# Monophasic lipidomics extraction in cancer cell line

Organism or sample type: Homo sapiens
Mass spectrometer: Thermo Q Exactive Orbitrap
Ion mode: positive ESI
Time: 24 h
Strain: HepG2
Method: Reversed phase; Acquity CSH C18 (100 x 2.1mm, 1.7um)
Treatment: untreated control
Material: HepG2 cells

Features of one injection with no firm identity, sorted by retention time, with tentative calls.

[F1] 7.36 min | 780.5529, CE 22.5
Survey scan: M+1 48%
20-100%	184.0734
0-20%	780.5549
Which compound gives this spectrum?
Likely the lipid PC 36:5 (C44H78NO8P, [M+H]+). Confidence 0.84.
Fragment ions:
184.0734: C5H15NO4P+
780.5549: C44H79NO8P+ precursor

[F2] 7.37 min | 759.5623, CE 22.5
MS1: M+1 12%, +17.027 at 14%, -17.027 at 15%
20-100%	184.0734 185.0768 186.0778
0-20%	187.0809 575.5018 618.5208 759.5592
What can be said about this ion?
Tentative composition C39H81N2NaO8P+. This ion alone may not settle the call. Confidence 0.82.

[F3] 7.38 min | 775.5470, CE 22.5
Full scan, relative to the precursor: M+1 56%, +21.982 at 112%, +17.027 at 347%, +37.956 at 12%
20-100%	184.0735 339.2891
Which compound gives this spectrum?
Likely formula C42H79O10P ([M+H]+, ion C42H80O10P+). Class: Glycerophospholipids. Confidence 0.81.
Fragment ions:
184.0735: C9H12O4+•
339.2891: C21H39O3+

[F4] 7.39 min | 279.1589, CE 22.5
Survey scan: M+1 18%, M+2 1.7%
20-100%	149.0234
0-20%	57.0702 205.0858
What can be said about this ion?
Likely formula C16H22O4 ([M+H]+, ion C16H23O4+). Class: Benzene and substituted derivatives. Confidence 0.77.
Ranked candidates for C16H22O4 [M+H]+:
Dibutyl phthalate, CCCCOC(=O)c1ccccc1C(=O)OCCCC: 0.44
Diisobutyl phthalate, CC(C)COC(=O)c1ccccc1C(=O)OCC(C)C: 0.09
Butyl isobutyl phthalate, CCCCOC(=O)c1ccccc1C(=O)OCC(C)C: 0.07
Octyl hydrogen phthalate, CCCCCCCCOC(=O)c1ccccc1C(=O)O: 0.06
other: 0.34
Fragment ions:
149.0234: C8H5O3+ loss of C8H18O

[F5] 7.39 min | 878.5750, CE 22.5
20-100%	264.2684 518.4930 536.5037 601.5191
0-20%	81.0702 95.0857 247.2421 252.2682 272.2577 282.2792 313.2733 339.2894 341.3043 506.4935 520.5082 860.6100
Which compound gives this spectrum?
The ion is C45H85NO13P+. Class: Glycerophospholipids. This scan alone may not settle the call. Confidence 0.96. The spectrum may be mixed.
Fragment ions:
252.2682: C17H34N+
264.2684: C18H34N+
272.2577: C16H34NO2+
339.2894: C21H39O3+
506.4935: C33H64NO2+
518.4930: C34H64NO2+
520.5082: C34H66NO2+
536.5037: C34H66NO3+
601.5191: C39H69O4+

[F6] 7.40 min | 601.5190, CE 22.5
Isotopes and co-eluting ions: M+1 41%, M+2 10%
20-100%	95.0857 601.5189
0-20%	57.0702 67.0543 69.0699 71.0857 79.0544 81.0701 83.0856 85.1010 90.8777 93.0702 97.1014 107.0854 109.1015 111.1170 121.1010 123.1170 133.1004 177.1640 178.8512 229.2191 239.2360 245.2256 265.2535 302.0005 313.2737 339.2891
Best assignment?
Tentative composition C39H69O4+. Confidence 0.86.
Fragment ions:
57.0702: C4H9+
67.0543: C5H7+
69.0699: C5H9+
71.0857: C5H11+
79.0544: C6H7+
81.0701: C6H9+
83.0856: C6H11+
85.1010: C6H13+
93.0702: C7H9+
95.0857: C7H11+
97.1014: C7H13+
107.0854: C8H11+
109.1015: C8H13+
111.1170: C8H15+
121.1010: C9H13+
123.1170: C9H15+
133.1004: C10H13+
177.1640: C13H21+
239.2360: C16H31O+
245.2256: C18H29+
265.2535: C18H33O+
313.2737: C19H37O3+
339.2891: C21H39O3+
601.5189: C39H69O4+ precursor

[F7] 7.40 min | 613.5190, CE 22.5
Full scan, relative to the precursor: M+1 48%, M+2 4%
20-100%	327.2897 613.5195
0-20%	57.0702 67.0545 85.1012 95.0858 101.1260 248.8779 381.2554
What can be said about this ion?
Tentative composition C40H69O4+. Confidence 0.86.
Fragment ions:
57.0702: C4H9+
67.0545: C5H7+
85.1012: C6H13+
95.0858: C7H11+
327.2897: C20H39O3+
613.5195: C40H69O4+ precursor

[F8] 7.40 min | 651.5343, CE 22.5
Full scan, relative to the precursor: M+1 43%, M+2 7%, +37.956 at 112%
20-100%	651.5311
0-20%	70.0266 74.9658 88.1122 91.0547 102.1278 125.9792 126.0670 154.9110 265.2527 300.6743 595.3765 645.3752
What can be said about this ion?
Tentative composition C43H71O4+. This scan alone may not settle the call.

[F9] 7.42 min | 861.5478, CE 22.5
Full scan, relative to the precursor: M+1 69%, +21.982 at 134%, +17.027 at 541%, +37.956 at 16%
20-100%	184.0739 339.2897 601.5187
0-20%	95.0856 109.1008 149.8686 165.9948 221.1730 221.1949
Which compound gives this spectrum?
Likely formula C45H81O13P ([M+H]+, ion C45H82O13P+). Class: Glycerophospholipids. Confidence 0.89.
Fragment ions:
95.0856: C7H11+
109.1008: C8H13+
184.0739: C9H12O4+•
339.2897: C21H39O3+
601.5187: C39H69O4+

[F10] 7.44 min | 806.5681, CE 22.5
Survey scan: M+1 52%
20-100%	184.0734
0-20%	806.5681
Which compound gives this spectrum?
Likely formula C46H80NO8P ([M+H]+, ion C46H81NO8P+). Class: Glycerophospholipids. Confidence 0.88.
Fragment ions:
184.0734: C5H15NO4P+
806.5681: C46H81NO8P+ precursor

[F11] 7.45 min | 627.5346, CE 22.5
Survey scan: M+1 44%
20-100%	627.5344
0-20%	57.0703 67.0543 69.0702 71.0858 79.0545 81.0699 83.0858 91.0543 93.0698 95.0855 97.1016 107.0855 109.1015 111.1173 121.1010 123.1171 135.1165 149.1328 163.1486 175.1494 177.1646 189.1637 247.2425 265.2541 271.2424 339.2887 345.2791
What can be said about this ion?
Likely formula C41H72O5 ([M+H-H2O]+, ion C41H71O4+). Class: Glycerolipids. Confidence 0.84.
Fragment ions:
57.0703: C4H9+
67.0543: C5H7+
69.0702: C5H9+
71.0858: C5H11+
79.0545: C6H7+
81.0699: C6H9+
83.0858: C6H11+
91.0543: C7H7+
93.0698: C7H9+
95.0855: C7H11+
97.1016: C7H13+
107.0855: C8H11+
109.1015: C8H13+
111.1173: C8H15+
121.1010: C9H13+
123.1171: C9H15+
135.1165: C10H15+
149.1328: C11H17+
163.1486: C12H19+
177.1646: C13H21+
189.1637: C14H21+
247.2425: C18H31+
265.2541: C18H33O+
271.2424: C20H31+
339.2887: C21H39O3+
345.2791: C23H37O2+
627.5344: C41H71O4+ precursor

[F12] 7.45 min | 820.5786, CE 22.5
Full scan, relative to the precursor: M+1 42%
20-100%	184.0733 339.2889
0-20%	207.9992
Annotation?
Tentative composition C47H83NO8P+.
Fragment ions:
184.0733: C5H15NO4P+
339.2889: C21H39O3+

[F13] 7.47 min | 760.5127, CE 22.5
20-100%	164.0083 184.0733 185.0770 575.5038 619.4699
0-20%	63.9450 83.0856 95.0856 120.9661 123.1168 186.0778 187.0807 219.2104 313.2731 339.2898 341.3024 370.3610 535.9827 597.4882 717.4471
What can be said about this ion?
Tentative composition C40H75NO10P+. This spectrum alone may not be enough to confirm it. Confidence 0.65. The spectrum may be mixed.
Fragment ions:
184.0733: C5H15NO4P+
313.2731: C19H37O3+
575.5038: C37H67O4+ loss of C3H8NO6P
619.4699: C34H68O7P+ loss of C6H7NO3

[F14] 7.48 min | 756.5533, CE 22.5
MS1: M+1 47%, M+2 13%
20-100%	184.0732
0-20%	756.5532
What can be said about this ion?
Likely formula C42H78NO8P ([M+H]+, ion C42H79NO8P+). Class: Glycerophospholipids. Confidence 0.88.
Fragment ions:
184.0732: C5H15NO4P+
756.5532: C42H79NO8P+ precursor

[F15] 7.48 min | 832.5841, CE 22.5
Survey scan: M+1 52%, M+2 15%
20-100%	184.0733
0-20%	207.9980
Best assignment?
Likely formula C48H82NO8P ([M+H]+, ion C48H83NO8P+). Class: Glycerophospholipids. Confidence 0.82.
Fragment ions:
184.0733: C5H15NO4P+

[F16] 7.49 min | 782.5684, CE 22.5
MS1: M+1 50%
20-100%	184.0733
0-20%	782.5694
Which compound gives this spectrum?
Likely the lipid PC 36:4 (C44H80NO8P, [M+H]+). Confidence 0.74.
Fragment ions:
184.0733: C5H15NO4P+
782.5694: C44H81NO8P+ precursor

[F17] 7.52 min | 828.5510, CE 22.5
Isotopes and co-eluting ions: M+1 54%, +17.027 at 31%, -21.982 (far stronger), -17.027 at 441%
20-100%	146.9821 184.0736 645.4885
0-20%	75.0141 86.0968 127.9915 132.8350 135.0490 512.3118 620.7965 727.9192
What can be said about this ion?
Tentative composition C46H80NNaO8P+. Class: Glycerophospholipids. Confidence 0.63.
Fragment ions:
86.0968: C5H12N+
146.9821: C2H5NaO4P+

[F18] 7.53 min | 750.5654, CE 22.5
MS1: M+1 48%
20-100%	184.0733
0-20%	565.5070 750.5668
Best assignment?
The ion is C40H81NO9P+. Class: Glycerophospholipids. Confidence 1.00.
Fragment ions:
184.0733: C5H15NO4P+
750.5668: C40H81NO9P+ precursor

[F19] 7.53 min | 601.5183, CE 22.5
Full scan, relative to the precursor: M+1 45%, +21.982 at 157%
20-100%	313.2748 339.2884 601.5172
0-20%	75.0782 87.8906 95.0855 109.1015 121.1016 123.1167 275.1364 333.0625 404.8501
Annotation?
Tentative composition C39H69O4+. Confidence 0.50.
Fragment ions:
95.0855: C7H11+
109.1015: C8H13+
121.1016: C9H13+
123.1167: C9H15+
313.2748: C19H37O3+
339.2884: C21H39O3+
601.5172: C39H69O4+ precursor
